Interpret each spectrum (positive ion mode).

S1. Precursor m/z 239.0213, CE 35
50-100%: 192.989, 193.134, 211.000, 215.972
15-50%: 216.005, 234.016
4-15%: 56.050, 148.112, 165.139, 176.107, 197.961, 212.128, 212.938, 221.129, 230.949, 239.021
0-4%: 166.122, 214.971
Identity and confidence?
Unknown. The spectrum may be mixed. RT 10.0 min.

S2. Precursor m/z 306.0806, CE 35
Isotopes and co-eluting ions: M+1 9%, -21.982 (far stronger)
50-100%: 174.039 [C5H5N5NaO+ (C5H8O4 lost)]
15-50%: 306.081 [C10H13N5NaO5+ precursor]
0-4%: 220.229, 238.951
Identity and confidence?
Ion formula probably C10H13N5NaO5+. RT 9.5 min.
Chance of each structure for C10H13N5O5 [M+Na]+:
Guanosine, Nc1nc2c(ncn2C2OC(CO)C(O)C2O)c(=O)[nH]1 (0.48)
not listed (0.52)

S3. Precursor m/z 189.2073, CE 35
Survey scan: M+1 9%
50-100%: 98.097 [C6H12N+ (C3H13N3 lost)], 115.123 [C6H15N2+ (C3H10N2 lost)], 130.050, 189.207 [C9H25N4+ precursor]
15-50%: 84.045, 116.071, 128.954
4-15%: 58.066 [C3H8N+ (C6H17N3 lost)], 70.066 [C4H8N+ (C5H17N3 lost)], 98.060, 106.905, 172.061, 172.181 [C9H22N3+ (NH3 lost)]
0-4%: 123.893, 143.082, 147.077, 147.931, 165.942
What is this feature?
Tentatively NCCCNCCCNCCCN or a related isomer (C9H24N4, [M+H]+). RT 8.6 min.
Chance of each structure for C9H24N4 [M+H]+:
NCCCNCCCNCCCN (0.44)
not listed (0.56)

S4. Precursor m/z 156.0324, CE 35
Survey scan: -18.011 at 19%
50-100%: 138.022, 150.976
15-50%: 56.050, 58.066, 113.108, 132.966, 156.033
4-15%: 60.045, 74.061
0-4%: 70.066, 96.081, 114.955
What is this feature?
Likely formula C3H9NO4S ([M+H]+, ion C3H10NO4S+). RT 10.0 min.

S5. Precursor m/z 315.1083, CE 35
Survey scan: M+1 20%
50-100%: 315.108 [C15H15N4O4+ precursor]
4-15%: 243.088 [C12H11N4O2+ (C3H4O2 lost)], 244.108 [C13H14N3O2+ (C2HNO2 lost)]
0-4%: 170.994, 172.087 [C10H10N3+ (C5H5NO4 lost)], 173.108 [C11H13N2+ (C4H2N2O4 lost)], 184.087 [C11H10N3+ (C4H5NO4 lost)], 191.081 [C10H11N2O2+ (C5H4N2O2 lost)], 201.102 [C12H13N2O+ (C3H2N2O3 lost)], 214.098 [C12H12N3O+ (C3H3NO3 lost)], 216.077 [C11H10N3O2+ (C4H5NO2 lost)], 246.123, 272.103 [C14H14N3O3+ (HNCO lost)], 273.952, 286.944, 290.113, 291.962, 297.098
What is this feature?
Tentatively Cc1cc2nc3c(=O)[nH]c(=O)nc-3n(CCC(=O)O)c2cc1C (C15H14N4O4, [M+H]+). RT 10.3 min.
Chance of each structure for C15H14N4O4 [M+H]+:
Cc1cc2nc3c(=O)[nH]c(=O)nc-3n(CCC(=O)O)c2cc1C (0.55)
Cc1cc2nc3c(=O)[nH]c(=O)nc-3n(CC(O)C=O)c2cc1C (0.19)
not listed (0.26)

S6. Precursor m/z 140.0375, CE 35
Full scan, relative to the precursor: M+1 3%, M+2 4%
50-100%: 140.038 [C3H10NO3S+ precursor]
15-50%: 58.066 [C3H8N+ (H2O3S lost)]
4-15%: 96.996 [CH5O3S+ (C2H5N lost)]
0-4%: 115.006, 122.027 [C3H8NO2S+ (H2O lost)], 128.150, 134.999
Which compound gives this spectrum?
Tentatively N-Methyltaurine, CNCCS(=O)(=O)O or a related isomer (C3H9NO3S, [M+H]+). Likely class: Organic sulfonic acids and derivatives. RT 9.4 min.
Chance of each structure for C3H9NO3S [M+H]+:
N-Methyltaurine, CNCCS(=O)(=O)O (0.46)
not listed (0.54)

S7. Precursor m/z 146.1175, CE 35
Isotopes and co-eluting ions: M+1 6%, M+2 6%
50-100%: 87.045 [C4H7O2+ (C3H9N lost)]
15-50%: 146.118 [C7H16NO2+ precursor]
4-15%: 60.082 [C3H10N+ (C4H6O2 lost)]
0-4%: 123.965
What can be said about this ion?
Tentatively Acetylcholine, CC(=O)OCC[N+](C)(C)C or a related isomer (C7H16NO2, [M]+). RT 9.1 min.
Chance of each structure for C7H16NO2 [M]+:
Acetylcholine, CC(=O)OCC[N+](C)(C)C (0.50)
Deoxycarnitine, C[N+](C)(C)CCCC(=O)O (0.05)
not listed (0.45)

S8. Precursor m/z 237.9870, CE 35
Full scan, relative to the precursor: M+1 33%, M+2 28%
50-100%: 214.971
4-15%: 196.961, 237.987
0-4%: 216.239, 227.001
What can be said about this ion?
Reads as inorganic or metal-containing ion. RT 10.1 min.

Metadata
Instrument: Q Exactive
Preparation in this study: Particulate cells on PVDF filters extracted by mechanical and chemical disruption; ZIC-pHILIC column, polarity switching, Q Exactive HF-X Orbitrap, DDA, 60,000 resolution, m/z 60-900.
Sample: run type: standard; method: HILIC positive mode DDA; material: standard mix of compounds in water; chromatography: HILIC; SeQuant ZIC- pHILIC (150 x 2.1mm,5um); sample source: Standards
Study: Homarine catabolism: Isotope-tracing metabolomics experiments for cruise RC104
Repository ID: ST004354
